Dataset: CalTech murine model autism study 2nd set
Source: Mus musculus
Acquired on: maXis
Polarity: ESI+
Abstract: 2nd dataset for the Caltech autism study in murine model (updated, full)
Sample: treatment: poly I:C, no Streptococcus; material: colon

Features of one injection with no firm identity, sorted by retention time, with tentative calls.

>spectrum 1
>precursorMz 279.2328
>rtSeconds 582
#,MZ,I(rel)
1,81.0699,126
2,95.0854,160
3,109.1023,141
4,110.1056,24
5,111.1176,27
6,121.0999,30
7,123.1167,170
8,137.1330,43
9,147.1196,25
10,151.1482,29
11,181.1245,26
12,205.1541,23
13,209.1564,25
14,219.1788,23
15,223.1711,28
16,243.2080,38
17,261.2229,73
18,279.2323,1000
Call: Likely the lipid FA 18:3 (C18H30O2, [M+H]+).
Annotated peaks: 81.0699: C6H9+; 95.0854: C7H11+; 109.1023: C8H13+; 111.1176: C8H15+; 123.1167: C9H15+; 137.1330: C10H17+; 151.1482: C11H19+; 223.1711: C14H23O2+ (loss of C4H8); 261.2229: C18H29O+ (loss of H2O); 279.2323: precursor

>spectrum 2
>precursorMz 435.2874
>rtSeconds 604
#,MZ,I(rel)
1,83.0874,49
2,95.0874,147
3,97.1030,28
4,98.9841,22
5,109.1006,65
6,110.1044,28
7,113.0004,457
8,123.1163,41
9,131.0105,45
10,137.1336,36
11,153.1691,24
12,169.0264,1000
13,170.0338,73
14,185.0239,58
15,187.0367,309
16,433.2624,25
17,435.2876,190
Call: Ranked ion formulas (unconfirmed): C22H44O6P+, score 0.55. Top candidate: [M+H]+ of C22H43O6P. Assuming C22H44O6P+: fragment formulas: 187.0367 C4H12O6P+, 169.0264 C4H10O5P+, 131.0105 CH8O5P+, 123.1163 C9H15+, 113.0004 CH6O4P+, 109.1006 C8H13+. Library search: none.

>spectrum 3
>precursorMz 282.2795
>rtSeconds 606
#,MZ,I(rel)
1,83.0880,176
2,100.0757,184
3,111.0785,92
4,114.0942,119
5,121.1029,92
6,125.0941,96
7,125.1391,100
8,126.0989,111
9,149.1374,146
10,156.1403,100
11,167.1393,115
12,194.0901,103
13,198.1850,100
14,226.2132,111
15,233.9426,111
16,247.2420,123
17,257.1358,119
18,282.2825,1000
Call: Ion formula C18H36NO+; adduct and structure open.

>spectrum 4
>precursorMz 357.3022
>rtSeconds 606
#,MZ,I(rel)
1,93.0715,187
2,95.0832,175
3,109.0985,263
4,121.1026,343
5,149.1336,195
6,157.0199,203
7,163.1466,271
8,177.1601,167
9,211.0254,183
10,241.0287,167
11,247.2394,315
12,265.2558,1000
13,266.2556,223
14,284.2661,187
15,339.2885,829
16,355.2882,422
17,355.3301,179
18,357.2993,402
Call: Ion formula C21H41O4+; adduct and structure open. Much of the strong signal is not assigned to this ion.

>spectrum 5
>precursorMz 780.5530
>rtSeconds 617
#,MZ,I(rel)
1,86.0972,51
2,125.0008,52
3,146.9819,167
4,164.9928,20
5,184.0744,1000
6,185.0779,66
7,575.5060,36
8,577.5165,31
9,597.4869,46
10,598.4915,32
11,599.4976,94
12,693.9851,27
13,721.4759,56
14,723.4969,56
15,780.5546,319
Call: Tentative composition C42H80NNaO8P+.
Annotated peaks: 86.0972: C5H12N+; 146.9819: C2H5NaO4P+; 721.4759: C39H71NaO8P+ (loss of C3H9N); 723.4969: C39H73NaO8P+ (loss of C3H7N); 780.5546: precursor

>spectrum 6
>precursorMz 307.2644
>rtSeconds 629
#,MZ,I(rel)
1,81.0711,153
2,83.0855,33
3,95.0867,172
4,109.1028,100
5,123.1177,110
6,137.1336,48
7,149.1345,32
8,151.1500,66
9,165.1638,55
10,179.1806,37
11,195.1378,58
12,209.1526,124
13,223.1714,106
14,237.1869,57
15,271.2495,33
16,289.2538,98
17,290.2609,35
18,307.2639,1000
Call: Tentatively the lipid FA 20:3 (C20H34O2, [M+H]+).
Annotated peaks: 81.0711: C6H9+; 83.0855: C6H11+; 95.0867: C7H11+; 123.1177: C9H15+; 137.1336: C10H17+; 165.1638: C12H21+; 179.1806: C13H23+; 195.1378: C12H19O2+; 223.1714: C14H23O2+ (loss of C6H12); 237.1869: C15H25O2+ (loss of C5H10); 289.2538: C20H33O+ (loss of H2O); 290.2609: C20H34O+•; 307.2639: precursor

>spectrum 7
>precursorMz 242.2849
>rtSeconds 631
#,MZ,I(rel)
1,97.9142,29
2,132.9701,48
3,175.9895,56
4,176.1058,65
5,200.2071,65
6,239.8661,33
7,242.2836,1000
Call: Tentative composition C16H36N+.

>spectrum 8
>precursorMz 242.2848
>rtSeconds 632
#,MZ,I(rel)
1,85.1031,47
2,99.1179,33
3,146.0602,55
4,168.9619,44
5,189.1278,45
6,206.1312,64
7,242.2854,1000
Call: Ion formula C16H36N+; adduct and structure open.

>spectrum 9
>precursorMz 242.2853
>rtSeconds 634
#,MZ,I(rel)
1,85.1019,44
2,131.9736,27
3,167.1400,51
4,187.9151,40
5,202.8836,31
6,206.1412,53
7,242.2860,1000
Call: Tentative composition C16H36N+.

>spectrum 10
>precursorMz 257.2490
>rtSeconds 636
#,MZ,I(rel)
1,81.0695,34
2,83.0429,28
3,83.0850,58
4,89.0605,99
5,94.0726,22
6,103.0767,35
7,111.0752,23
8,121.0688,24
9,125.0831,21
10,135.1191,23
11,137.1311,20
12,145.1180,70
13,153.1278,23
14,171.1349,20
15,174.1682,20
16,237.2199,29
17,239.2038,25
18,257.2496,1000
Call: Tentative composition C16H33O2+.

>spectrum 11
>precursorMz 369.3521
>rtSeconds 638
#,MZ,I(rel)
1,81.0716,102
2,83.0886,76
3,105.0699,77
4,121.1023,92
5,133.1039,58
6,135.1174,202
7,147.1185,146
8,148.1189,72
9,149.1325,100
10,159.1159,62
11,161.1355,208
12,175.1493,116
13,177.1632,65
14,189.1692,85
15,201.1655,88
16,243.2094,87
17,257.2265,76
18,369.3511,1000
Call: Ion formula C27H45+; adduct and structure open.

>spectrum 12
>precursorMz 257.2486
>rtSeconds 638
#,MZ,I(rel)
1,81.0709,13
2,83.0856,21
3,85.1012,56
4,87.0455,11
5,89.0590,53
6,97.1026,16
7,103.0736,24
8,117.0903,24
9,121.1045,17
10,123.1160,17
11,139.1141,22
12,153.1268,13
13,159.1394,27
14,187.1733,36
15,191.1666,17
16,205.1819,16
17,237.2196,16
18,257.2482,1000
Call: Ion formula C16H33O2+; adduct and structure open.

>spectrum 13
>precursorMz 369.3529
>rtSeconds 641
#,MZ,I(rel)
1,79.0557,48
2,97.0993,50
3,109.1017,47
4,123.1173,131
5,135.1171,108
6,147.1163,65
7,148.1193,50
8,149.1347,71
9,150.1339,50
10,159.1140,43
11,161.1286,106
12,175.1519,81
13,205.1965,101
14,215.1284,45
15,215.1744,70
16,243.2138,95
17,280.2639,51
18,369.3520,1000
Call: Ion formula C27H45+; adduct and structure open. A better scan would help confirm this.

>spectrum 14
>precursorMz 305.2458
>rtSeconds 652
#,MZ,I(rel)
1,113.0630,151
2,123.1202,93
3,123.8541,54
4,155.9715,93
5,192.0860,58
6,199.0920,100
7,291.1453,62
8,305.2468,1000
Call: Ion formula C18H34NaO2+; adduct and structure open. Another ion of the same compound would help confirm this.

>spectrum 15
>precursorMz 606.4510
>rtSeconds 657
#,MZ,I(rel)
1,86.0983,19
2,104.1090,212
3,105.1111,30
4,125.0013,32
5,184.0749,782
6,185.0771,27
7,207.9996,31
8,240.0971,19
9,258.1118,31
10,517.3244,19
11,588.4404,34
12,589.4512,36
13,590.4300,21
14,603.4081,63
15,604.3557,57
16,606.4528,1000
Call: Tentatively the lipid LPC 24:1 (C32H64NO7P, [M+H]+). A better scan would help confirm this.
Annotated peaks: 125.0013: C2H6O4P+; 184.0749: C5H15NO4P+; 588.4404: C32H63NO6P+ (loss of H2O); 606.4528: precursor

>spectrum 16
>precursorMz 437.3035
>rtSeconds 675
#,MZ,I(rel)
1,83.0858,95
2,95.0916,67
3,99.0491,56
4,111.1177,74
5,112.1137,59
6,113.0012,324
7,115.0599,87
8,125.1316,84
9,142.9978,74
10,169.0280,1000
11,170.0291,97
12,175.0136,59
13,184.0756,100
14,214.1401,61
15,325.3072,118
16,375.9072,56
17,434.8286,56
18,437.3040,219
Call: Tentative composition C22H46O6P+.

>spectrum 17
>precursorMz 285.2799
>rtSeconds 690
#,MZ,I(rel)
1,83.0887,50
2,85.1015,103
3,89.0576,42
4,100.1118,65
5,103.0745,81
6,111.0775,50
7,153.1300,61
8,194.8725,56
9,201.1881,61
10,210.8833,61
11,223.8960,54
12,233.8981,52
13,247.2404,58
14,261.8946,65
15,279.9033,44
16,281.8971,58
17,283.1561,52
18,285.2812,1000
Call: Tentative composition C18H37O2+.

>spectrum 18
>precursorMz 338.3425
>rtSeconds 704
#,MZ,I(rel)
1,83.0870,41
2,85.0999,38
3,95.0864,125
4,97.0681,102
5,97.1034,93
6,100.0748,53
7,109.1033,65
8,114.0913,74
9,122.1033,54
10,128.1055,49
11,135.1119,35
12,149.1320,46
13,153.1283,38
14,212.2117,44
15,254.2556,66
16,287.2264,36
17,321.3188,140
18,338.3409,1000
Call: Ion formula C22H44NO+; adduct and structure open. A better scan would help confirm this.

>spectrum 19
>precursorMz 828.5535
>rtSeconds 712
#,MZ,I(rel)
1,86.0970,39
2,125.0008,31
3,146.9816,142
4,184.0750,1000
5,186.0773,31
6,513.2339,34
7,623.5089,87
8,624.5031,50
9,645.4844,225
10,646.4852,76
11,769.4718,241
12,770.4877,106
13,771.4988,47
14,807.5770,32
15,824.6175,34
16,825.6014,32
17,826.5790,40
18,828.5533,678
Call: Tentative composition C46H80NNaO8P+.
Annotated peaks: 146.9816: C2H5NaO4P+; 770.4877: C43H72NaO8P+•; 771.4988: C43H73NaO8P+ (loss of C3H7N); 828.5533: precursor

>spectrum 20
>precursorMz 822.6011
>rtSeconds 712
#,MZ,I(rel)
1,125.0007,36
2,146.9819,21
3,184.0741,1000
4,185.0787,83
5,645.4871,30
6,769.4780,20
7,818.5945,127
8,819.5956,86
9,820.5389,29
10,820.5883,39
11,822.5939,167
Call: Tentative composition C47H85NO8P+.
Annotated peaks: 184.0741: C5H15NO4P+; 822.5939: precursor

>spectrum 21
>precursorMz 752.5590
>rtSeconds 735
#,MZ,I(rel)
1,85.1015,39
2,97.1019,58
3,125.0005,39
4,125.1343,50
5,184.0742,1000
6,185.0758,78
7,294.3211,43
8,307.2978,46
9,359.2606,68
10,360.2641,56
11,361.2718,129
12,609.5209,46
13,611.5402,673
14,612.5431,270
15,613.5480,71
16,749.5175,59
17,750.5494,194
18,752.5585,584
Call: Tentative composition C43H79NO7P+.
Annotated peaks: 97.1019: C7H13+; 184.0742: C5H15NO4P+; 359.2606: C23H35O3+; 611.5402: C41H71O3+; 752.5585: precursor

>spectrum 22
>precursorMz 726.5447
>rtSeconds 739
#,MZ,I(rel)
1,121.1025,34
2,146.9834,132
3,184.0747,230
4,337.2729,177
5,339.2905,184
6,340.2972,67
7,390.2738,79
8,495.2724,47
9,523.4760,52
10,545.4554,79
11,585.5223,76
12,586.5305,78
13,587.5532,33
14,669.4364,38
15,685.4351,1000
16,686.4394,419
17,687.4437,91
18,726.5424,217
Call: Tentative composition C41H77NO7P+. Much of the strong signal is not assigned to this ion.

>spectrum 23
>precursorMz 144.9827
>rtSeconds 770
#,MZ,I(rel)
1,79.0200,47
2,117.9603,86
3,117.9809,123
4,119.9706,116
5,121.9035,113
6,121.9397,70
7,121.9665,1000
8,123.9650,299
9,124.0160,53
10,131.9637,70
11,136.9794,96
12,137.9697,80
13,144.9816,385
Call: Likely inorganic or metal-containing ion.

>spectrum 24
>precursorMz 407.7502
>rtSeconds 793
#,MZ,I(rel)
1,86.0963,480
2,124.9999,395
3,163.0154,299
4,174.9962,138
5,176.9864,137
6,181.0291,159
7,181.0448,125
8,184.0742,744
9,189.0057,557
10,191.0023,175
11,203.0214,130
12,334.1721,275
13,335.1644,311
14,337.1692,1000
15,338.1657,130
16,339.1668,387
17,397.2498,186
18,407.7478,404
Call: Low-mass fragments fit 86.0963 C5H12N+. Formula: undetermined. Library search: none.

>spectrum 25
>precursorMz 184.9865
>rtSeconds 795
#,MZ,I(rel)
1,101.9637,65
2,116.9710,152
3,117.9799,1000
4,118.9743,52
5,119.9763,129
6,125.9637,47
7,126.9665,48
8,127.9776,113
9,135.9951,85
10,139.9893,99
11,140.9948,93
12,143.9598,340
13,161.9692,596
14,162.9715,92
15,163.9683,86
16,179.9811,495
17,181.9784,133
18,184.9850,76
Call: Likely inorganic or metal-containing ion.
